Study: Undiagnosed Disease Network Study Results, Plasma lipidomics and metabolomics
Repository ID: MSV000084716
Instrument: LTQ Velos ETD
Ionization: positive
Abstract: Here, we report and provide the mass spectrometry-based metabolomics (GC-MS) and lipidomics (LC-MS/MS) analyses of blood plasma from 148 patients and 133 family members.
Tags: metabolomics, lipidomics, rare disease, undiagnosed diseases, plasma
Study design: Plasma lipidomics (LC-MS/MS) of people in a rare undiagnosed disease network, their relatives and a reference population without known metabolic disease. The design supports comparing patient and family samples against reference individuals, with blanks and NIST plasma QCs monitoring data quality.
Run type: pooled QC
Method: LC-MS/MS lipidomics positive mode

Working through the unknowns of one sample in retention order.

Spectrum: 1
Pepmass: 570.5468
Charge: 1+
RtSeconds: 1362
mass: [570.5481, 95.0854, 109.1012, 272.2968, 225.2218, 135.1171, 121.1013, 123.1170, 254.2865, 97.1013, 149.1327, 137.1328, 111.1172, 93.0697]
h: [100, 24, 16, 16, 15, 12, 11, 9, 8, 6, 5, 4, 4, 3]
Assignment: Best ion formula, uncertain: C35H72NO4+. A better scan would help confirm this. (p = 0.76)

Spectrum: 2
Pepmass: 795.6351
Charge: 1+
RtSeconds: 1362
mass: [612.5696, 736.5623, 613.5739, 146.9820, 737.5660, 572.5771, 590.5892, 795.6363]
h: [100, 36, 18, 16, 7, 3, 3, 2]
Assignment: Mass differences fit C3H9N to 736.5623. C44H89N2NaO6P+; most likely C44H89N2O6P as [M+Na]+. No structure assigned. Likely class: Sphingolipids. (p = 0.78)

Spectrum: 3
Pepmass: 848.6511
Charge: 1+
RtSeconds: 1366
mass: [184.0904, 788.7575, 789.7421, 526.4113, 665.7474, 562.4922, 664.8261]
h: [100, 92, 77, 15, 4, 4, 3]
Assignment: Best ion formula, uncertain: C50H91NO7P+. A better scan would help confirm this.

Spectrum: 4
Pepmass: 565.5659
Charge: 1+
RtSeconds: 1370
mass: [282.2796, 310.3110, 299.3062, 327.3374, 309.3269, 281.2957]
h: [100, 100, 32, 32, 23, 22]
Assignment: Fragment formulas: 310.3110 C20H40NO+, 282.2796 C18H36NO+. Likely N-[2-(hexadecanoylamino)ethyl]octadecanamide, CCCCCCCCCCCCCCCCCC(=O)NCCNC(=O)CCCCCCCCCCCCCCC or a close isomer (C36H72N2O2, [M+H]+). (p = 0.73).
Possible structures for C36H72N2O2 [M+H]+ (probability): 73% N-[2-(hexadecanoylamino)ethyl]octadecanamide, CCCCCCCCCCCCCCCCCC(=O)NCCNC(=O)CCCCCCCCCCCCCCC | 27% something else

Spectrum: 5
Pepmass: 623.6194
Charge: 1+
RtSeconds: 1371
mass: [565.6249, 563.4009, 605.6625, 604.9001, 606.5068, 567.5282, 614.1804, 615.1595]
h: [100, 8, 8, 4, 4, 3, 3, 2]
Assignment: Likely inorganic or metal-containing ion. A better scan would help confirm this. (p = 0.78)

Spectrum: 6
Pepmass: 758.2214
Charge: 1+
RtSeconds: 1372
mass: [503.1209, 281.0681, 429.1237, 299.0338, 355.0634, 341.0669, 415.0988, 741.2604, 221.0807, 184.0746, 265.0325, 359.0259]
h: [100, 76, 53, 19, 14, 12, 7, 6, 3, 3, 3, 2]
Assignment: Likely siloxane background ion. A better scan would help confirm this. (p = 0.93)

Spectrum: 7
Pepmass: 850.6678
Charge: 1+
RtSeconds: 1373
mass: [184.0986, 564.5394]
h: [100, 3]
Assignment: Best ion formula, uncertain: C50H93NO7P+.

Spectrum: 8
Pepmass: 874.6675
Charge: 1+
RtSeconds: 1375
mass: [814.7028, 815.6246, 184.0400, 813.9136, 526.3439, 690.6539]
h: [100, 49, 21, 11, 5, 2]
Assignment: Best ion formula, uncertain: C52H93NO7P+. A better scan would help confirm this. Much of the strong signal is not assigned to this ion.

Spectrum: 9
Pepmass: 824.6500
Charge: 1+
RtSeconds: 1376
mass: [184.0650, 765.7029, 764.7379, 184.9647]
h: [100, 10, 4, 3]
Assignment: Best ion formula, uncertain: C48H91NO7P+. A better scan would help confirm this. (p = 0.79)

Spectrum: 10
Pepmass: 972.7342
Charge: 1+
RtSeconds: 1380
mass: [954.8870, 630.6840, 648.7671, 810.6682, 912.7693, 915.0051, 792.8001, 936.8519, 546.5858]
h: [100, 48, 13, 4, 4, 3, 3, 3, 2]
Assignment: Ion formula C54H102NO13+; adduct and structure open. A better scan would help confirm this. Much of the strong signal is not assigned to this ion.

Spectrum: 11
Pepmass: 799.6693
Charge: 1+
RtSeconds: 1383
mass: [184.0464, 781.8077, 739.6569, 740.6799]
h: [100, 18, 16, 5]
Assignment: Best ion formula, uncertain: C46H92N2O6P+. A better scan would help confirm this.

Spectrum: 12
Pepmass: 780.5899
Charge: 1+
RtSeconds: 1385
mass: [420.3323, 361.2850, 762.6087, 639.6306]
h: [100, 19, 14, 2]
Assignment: Best ion formula, uncertain: C45H83NO7P+.

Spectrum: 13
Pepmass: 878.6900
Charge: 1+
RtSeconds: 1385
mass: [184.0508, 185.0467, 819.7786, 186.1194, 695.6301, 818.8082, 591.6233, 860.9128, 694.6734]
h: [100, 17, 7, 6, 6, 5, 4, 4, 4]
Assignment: Best ion formula, uncertain: C52H95NO7P+. The selected precursor is its M+2 isotope peak.

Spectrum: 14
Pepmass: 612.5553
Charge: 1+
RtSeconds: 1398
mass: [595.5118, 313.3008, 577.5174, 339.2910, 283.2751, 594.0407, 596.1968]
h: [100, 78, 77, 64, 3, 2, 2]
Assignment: Mass differences fit H2O + NH3 to 577.5174. Fragments: 577.5174 C37H69O4+, 339.2910 C21H39O3+. Best ion formula, uncertain: C37H74NO5+.

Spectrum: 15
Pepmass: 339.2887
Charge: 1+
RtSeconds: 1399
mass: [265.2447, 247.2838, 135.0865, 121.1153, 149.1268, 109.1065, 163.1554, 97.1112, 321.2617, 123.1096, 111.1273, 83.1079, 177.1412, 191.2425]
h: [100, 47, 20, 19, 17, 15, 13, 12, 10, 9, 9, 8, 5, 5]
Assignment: Best ion formula, uncertain: C21H39O3+. A better scan would help confirm this.

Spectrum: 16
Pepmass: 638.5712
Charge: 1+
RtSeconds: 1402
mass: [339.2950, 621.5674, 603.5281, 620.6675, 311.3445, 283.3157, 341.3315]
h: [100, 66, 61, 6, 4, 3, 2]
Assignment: Ion formula C39H76NO5+; adduct and structure open. A better scan would help confirm this.

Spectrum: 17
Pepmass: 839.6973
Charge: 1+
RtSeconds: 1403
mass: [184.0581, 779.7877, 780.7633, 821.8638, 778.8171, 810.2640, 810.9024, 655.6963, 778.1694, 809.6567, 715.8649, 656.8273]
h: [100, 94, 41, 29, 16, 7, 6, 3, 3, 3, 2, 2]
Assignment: Best ion formula, uncertain: C49H96N2O6P+. A better scan would help confirm this. Much of the strong signal is not assigned to this ion.

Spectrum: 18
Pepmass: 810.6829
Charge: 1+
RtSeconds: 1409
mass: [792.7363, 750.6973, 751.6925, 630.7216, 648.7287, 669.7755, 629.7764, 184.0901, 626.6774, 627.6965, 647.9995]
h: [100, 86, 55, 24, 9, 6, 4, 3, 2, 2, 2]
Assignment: Ion formula C48H92NO8+; adduct and structure open. A better scan would help confirm this. Much of the strong signal is not assigned to this ion.

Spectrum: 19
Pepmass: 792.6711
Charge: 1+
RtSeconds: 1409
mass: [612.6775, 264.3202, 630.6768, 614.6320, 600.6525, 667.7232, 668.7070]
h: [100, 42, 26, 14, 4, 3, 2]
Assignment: Ion formula C48H90NO7+; adduct and structure open. A better scan would help confirm this.

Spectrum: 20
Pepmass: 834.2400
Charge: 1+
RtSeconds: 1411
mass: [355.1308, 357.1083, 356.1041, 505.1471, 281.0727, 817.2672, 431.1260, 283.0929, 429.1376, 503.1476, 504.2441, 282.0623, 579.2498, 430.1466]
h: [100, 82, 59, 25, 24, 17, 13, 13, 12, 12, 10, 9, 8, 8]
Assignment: Likely siloxane background ion. A better scan would help confirm this. (p = 0.93)

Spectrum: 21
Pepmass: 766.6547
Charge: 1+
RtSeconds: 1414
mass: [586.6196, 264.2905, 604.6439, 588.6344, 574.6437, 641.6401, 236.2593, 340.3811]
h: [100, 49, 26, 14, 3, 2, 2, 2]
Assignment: Ion formula C46H88NO7+; adduct and structure open. A better scan would help confirm this. Much of the strong signal is not assigned to this ion.

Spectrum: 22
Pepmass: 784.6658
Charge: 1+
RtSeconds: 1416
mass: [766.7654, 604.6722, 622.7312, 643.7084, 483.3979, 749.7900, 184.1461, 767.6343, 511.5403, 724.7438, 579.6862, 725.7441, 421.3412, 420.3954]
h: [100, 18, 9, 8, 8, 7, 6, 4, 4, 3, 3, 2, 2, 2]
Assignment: Ion formula C46H90NO8+; adduct and structure open. A better scan would help confirm this. Much of the strong signal is not assigned to this ion.

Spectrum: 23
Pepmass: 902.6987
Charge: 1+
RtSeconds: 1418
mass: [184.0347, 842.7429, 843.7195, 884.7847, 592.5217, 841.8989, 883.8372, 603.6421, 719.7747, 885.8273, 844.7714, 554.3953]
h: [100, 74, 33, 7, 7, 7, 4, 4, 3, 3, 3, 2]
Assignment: Best ion formula, uncertain: C54H97NO7P+. A better scan would help confirm this. Much of the strong signal is not assigned to this ion.

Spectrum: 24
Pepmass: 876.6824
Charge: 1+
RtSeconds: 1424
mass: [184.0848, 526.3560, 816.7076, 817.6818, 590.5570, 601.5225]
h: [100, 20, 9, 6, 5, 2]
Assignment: Best ion formula, uncertain: C52H95NO7P+. A better scan would help confirm this.

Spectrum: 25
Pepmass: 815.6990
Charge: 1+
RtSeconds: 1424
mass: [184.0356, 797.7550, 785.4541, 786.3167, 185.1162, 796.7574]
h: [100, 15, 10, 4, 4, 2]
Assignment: Best ion formula, uncertain: C47H96N2O6P+.

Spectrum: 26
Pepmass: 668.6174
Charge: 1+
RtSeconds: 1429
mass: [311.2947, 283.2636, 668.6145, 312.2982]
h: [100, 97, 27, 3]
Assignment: Main product ions: 311.2947 C20H39O2+, 283.2636 C18H35O2+. Best ion formula, uncertain: C41H82NO5+.

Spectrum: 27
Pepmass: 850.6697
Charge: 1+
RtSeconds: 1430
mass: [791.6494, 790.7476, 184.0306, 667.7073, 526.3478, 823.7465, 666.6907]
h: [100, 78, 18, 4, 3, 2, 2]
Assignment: Best ion formula, uncertain: C50H93NO7P+. A better scan would help confirm this.

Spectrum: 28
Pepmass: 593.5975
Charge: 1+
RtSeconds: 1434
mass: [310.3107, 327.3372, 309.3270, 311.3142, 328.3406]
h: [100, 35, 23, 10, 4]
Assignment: Peaks explained: 327.3372 C20H43N2O+, 310.3107 C20H40NO+, 309.3270 C20H41N2+. Likely CCCCCCCCCCCCCCCCCC(=O)NCCNC(=O)CCCCCCCCCCCCCCCCC or a close isomer (C38H76N2O2, [M+H]+). Likely class: Fatty Acyls. (p = 0.75).
Possible structures for C38H76N2O2 [M+H]+ (probability): 75% CCCCCCCCCCCCCCCCCC(=O)NCCNC(=O)CCCCCCCCCCCCCCCCC | 25% something else

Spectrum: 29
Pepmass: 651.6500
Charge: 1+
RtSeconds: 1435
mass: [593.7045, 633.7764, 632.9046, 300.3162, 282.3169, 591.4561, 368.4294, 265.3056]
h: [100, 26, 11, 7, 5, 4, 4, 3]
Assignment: Likely inorganic or metal-containing ion. (p = 0.65)
